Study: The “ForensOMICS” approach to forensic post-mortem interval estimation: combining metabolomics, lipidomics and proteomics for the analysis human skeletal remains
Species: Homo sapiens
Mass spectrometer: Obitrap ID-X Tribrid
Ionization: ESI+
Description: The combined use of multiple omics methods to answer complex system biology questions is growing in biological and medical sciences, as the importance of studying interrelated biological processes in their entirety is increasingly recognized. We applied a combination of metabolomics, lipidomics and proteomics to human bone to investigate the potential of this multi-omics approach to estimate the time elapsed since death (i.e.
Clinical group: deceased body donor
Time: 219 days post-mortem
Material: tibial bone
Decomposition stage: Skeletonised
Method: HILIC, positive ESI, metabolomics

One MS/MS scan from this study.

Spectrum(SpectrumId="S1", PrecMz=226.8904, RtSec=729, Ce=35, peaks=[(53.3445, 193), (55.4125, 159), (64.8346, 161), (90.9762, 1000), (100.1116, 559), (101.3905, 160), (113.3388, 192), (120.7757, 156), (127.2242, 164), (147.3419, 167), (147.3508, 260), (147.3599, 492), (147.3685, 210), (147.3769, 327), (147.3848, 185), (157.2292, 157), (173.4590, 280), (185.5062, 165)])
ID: Likely inorganic or metal-containing ion. This scan alone may not settle the call. The spectrum may be mixed.
